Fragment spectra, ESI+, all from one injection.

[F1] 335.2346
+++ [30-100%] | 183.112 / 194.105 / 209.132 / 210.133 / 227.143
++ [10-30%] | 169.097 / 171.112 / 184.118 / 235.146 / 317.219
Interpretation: Best ion formula, uncertain: C24H31O+. May be an in-source fragment. Elutes at 5.1 min.

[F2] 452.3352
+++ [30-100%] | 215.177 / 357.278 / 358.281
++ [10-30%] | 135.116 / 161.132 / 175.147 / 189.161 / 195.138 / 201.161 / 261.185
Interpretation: Ion formula C26H46NO5+; adduct and structure open. Elutes at 6.3 min.

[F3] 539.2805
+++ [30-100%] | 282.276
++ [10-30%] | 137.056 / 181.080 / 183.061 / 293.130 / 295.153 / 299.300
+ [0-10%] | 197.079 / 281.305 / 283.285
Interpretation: Best ion formula, uncertain: C26H44NaO10+. This spectrum alone may not be enough to confirm it. Some main peaks are unassigned, so the spectrum may be mixed. Elutes at 10.4 min.

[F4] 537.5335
+++ [30-100%] | 282.274 [C18H36NO+]
++ [10-30%] | 181.085 / 281.292 [C18H37N2+] / 283.279 / 299.300 [C18H39N2O+]
+ [0-10%] | 123.079 [C8H11O+] / 207.093 / 279.121 / 293.167 / 300.301
Interpretation: Best ion formula, uncertain: C34H69N2O2+. Confidence 0.56. Elutes at 10.4 min.
Candidates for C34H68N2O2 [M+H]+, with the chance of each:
- 34% N-[2-(hexadecanoylamino)ethyl]hexadecanamide, CCCCCCCCCCCCCCCC(=O)NCCNC(=O)CCCCCCCCCCCCCCC
- 66% other

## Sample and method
Sample origin: Mus musculus
Acquired on: maXis
Preparation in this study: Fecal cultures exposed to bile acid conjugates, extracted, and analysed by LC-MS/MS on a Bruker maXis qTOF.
Dose: 5 uM
Treatment: Gly-conjugated bile acid
Method: LC-MS maXis
Material: fecal culture
Project: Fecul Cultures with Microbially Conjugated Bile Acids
Tags: Bile acid
Repository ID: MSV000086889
